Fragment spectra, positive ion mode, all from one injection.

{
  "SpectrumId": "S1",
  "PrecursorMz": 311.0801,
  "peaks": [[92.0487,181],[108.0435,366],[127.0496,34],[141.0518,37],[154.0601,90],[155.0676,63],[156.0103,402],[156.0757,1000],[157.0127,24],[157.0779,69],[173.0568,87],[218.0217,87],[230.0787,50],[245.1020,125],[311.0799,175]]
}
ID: Likely Sulfadimethoxine, COc1cc(NS(=O)(=O)c2ccc(N)cc2)nc(OC)n1 (C12H14N4O4S, [M+H]+). Class: Benzene and substituted derivatives. RT = 4.4 min.
Fragment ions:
92.0487 = C6H6N+ (*c1ccc(N)cc1)
108.0435 = C6H6NO+
154.0601 = C6H8N3O2+ (*Nc1cc(OC)nc(OC)n1)
156.0103 = C6H6NO2S+ (*S(=O)(=O)c1ccc(N)cc1)
156.0757 = C6H10N3O2+ (*Nc1cc(OC)nc(OC)n1)
218.0217 = C6H8N3O4S+ (*S(=O)(=O)Nc1cc(OC)nc(OC)n1)
245.1020 = C12H13N4O2+ loss of H2O2S
311.0799 = C12H15N4O4S+ precursor
Candidates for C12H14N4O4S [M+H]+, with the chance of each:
Sulfadimethoxine, COc1cc(NS(=O)(=O)c2ccc(N)cc2)nc(OC)n1, p=79%
sulphamoprine, COc1cc(OC)nc(NS(=O)(=O)c2ccc(N)cc2)n1, p=9%
Sulfadoxine, COc1ncnc(NS(=O)(=O)c2ccc(N)cc2)c1OC, p=5%
none of these, p=7%

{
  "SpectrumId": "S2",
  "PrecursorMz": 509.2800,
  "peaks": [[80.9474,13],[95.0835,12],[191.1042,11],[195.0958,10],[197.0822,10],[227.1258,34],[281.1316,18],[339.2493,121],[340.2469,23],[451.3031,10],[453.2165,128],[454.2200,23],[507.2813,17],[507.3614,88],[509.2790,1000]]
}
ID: Tentative composition C29H43NaO4P+. This ion alone may not settle the call. RT = 8.3 min

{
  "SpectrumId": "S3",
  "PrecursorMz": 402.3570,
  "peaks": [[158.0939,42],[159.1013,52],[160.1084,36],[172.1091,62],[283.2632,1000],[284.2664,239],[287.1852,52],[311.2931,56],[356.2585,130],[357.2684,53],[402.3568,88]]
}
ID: Tentative composition C23H48NO4+. This scan alone may not settle the call. RT = 7.4 min.
Fragment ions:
159.1013 = C8H15O3+
283.2632 = C18H35O2+
311.2931 = C20H39O2+ loss of C3H9NO2
402.3568 = C23H48NO4+ precursor

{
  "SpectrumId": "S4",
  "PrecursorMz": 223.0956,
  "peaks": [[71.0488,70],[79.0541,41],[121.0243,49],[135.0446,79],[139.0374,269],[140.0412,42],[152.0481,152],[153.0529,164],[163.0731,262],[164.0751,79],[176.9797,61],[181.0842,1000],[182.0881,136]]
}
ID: The ion is C12H15O4+. Class: Fatty Acyls. RT = 5.2 min.
Fragment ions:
71.0488 = C4H7O+
79.0541 = C6H7+
139.0374 = C7H7O3+ loss of C5H8O
153.0529 = C8H9O3+ loss of C4H6O
163.0731 = C10H11O2+ loss of C2H4O2
181.0842 = C10H13O3+ loss of C2H2O
Candidates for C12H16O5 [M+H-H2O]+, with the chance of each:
CMPF, CCCc1oc(CCC(=O)O)c(C(=O)O)c1C, p=30%
none of these, p=70%

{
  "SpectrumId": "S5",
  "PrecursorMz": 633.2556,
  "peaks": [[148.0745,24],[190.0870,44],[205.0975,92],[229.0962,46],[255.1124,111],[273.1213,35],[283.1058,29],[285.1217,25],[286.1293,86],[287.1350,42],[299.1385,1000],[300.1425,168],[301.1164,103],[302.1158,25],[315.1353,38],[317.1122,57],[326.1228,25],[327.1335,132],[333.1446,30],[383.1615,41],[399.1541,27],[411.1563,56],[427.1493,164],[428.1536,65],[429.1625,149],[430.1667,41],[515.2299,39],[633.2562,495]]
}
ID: Tentative composition C33H37N4O9+. RT = 5.8 min.
Fragment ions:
229.0962 = C13H13N2O2+
255.1124 = C15H15N2O2+
301.1164 = C16H17N2O4+
317.1122 = C16H17N2O5+
383.1615 = C26H23O3+
411.1563 = C27H23O4+
429.1625 = C22H25N2O7+
633.2562 = C33H37N4O9+ precursor

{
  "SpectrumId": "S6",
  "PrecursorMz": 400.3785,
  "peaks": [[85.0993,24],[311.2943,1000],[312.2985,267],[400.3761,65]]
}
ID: Tentative composition C24H50NO3+. RT = 8.3 min.
Fragment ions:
311.2943 = C20H39O2+ loss of C4H11NO
400.3761 = C24H50NO3+ precursor

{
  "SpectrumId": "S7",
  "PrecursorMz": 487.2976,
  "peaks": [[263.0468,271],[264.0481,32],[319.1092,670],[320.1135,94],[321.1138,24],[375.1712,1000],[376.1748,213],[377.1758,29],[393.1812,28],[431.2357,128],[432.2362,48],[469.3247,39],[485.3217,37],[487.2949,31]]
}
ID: [M+H]+ of C29H43O4P; best candidate, uncertain: CC(C)(C)c1cc2c(c(C(C)(C)C)c1)OP(=O)(O)Oc1c(cc(C(C)(C)C)cc1C(C)(C)C)C2. Class: Organic phosphoric acids and derivatives. RT = 8.2 min.
Fragment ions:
319.1092 = C17H20O4P+
375.1712 = C21H28O4P+
487.2949 = C29H44O4P+ precursor
Candidates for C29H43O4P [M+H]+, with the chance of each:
CC(C)(C)c1cc2c(c(C(C)(C)C)c1)OP(=O)(O)Oc1c(cc(C(C)(C)C)cc1C(C)(C)C)C2, p=58%
none of these, p=42%

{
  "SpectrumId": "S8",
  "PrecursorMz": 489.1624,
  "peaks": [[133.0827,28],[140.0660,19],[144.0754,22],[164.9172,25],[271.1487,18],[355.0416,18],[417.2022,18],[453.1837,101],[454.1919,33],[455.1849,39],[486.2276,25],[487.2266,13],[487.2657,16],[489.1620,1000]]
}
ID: Tentative composition C24H31ClNaO7+. This scan alone may not settle the call. RT = 4.4 min

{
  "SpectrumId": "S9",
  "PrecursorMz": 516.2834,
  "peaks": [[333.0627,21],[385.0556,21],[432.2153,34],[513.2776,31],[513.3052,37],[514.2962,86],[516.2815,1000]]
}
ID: Tentative composition C22H46NO10S+. This scan alone may not settle the call. RT = 4.5 min

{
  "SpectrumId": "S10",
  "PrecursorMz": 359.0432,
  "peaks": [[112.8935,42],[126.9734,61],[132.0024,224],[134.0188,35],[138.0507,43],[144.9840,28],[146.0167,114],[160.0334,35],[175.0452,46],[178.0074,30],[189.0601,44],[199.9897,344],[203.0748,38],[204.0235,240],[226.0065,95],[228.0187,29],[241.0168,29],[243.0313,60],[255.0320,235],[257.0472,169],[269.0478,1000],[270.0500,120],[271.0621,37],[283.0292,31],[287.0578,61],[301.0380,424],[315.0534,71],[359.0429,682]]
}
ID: Ranked ion formulas (unconfirmed): C15H11N4O5S+, score 0.29. RT = 0.2 min

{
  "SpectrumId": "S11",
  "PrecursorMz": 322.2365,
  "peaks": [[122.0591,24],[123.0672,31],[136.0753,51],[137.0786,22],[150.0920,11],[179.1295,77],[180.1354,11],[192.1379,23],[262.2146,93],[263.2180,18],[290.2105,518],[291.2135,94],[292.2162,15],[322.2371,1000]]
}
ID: [M+H]+ of C19H31NO3; a weak lead is methyl 12-(5-hydroxy-6-methyl-2-pyridinyl)dodecanoate, COC(=O)CCCCCCCCCCCc1ccc(O)c(C)n1 or something close to it. RT = 5.3 min.
Fragment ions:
122.0591 = C7H8NO+
136.0753 = C8H10NO+
179.1295 = C11H17NO+•
192.1379 = C12H18NO+
262.2146 = C17H28NO+ loss of C2H4O2
290.2105 = C18H28NO2+ loss of CH4O
322.2371 = C19H32NO3+ precursor
Candidates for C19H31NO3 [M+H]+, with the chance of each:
methyl 12-(5-hydroxy-6-methyl-2-pyridinyl)dodecanoate, COC(=O)CCCCCCCCCCCc1ccc(O)c(C)n1, p=27%
none of these, p=73%

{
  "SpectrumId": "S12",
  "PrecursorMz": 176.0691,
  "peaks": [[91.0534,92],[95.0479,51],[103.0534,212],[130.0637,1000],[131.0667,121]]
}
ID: Likely Indole-3-acetic acid, O=C(O)Cc1c[nH]c2ccccc12 (C10H9NO2, [M+H]+). Class: Indoles and derivatives. RT = 4.0 min.
Fragment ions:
91.0534 = C7H7+ loss of C3H3NO2
95.0479 = C6H7O+ loss of C4H3NO
103.0534 = C8H7+ loss of C2H3NO2
130.0637 = C9H8N+ indolylmethyl (quinolinium)
Candidates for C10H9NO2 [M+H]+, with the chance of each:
Indole-3-acetic acid, O=C(O)Cc1c[nH]c2ccccc12, p=71%
none of these, p=29%

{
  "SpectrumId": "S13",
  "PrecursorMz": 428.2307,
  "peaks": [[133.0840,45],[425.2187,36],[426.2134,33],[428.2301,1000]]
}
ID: Tentative composition C27H30N3O2+. RT = 4.3 min

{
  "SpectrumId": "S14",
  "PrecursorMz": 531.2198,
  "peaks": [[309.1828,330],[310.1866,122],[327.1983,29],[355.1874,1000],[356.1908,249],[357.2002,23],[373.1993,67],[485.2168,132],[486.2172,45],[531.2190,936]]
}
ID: Ion C26H36NaO10+, likely [M+Na]+ of C26H36O10; structure open. RT = 6.0 min.
Fragment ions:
309.1828 = C21H25O2+
373.1993 = C22H29O5+
531.2190 = C26H36NaO10+ precursor

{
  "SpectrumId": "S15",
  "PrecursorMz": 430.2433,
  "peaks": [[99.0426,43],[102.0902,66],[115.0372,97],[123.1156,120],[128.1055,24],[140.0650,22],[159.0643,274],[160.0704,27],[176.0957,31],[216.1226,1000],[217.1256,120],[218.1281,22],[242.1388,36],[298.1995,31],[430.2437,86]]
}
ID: Likely COC(=O)CCC(=O)OCCN1C(C)(C)CC(OC(=O)CCC(=O)OC)CC1(C)C (C21H35NO8, [M+H]+). Class: Carboxylic acids and derivatives. RT = 4.0 min.
Fragment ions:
99.0426 = C5H7O2+
102.0902 = C5H12NO+
115.0372 = C5H7O3+ (*C(=O)CCC(=O)OC)
123.1156 = C9H15+
159.0643 = C7H11O4+ (*CCOC(=O)CCC(=O)OC)
216.1226 = C10H18NO4+
430.2437 = C21H36NO8+ precursor
Candidates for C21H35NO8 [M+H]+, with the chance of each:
COC(=O)CCC(=O)OCCN1C(C)(C)CC(OC(=O)CCC(=O)OC)CC1(C)C, p=78%
none of these, p=22%

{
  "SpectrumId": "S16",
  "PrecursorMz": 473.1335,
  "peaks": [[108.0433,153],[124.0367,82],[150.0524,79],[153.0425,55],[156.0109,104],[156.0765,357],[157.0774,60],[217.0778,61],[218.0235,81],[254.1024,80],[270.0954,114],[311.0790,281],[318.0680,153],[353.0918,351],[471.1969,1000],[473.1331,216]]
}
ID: Ion C18H25N4O9S+, likely [M+H]+ of C18H24N4O9S; structure open. Class: Benzene and substituted derivatives. RT = 3.8 min.
Fragment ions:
108.0433 = C6H6NO+
156.0109 = C6H6NO2S+
156.0765 = C6H10N3O2+
270.0954 = C12H16NO6+
311.0790 = C12H15N4O4S+
318.0680 = C14H12N3O6+
353.0918 = C16H19NO6S+•
473.1331 = C18H25N4O9S+ precursor
Candidates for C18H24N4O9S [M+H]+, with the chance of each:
COc1cc(NS(=O)(=O)c2ccc(NC3OC(CO)C(O)C(O)C3O)cc2)nc(OC)n1 (in silico), p=21%
none of these, p=79%

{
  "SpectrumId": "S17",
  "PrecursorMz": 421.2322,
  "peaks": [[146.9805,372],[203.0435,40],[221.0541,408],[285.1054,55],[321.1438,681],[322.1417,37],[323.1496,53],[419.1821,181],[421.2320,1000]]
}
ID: Ion C18H39NaO7P+, likely [M+Na]+ of C18H39O7P; structure open. RT = 7.3 min

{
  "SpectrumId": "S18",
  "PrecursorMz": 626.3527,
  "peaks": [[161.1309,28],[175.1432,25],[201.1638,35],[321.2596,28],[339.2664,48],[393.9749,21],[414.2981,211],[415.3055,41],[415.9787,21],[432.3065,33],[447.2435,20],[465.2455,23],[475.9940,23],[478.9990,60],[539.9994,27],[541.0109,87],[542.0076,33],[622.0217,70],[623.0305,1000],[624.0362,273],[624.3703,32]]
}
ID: Ion C32H52NO11+, likely [M+H]+ of C32H51NO11; structure open. Some main peaks are unassigned, so the spectrum may be mixed. RT = 5.3 min

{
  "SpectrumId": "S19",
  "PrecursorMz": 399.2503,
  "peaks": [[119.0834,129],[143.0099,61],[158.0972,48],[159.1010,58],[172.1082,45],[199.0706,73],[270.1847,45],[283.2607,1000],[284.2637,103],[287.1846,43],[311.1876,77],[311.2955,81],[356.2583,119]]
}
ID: Tentative composition C18H40O7P+. Some main peaks are unassigned, so the spectrum may be mixed. RT = 7.4 min

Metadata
Source: Homo sapiens
Mass spectrometer: maXis
Preparation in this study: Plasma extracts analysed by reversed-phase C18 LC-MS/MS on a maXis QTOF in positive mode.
Material: blood plasma
Method: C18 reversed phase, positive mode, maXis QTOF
Title: ONR - Human-Plasma - QTOF
MassIVE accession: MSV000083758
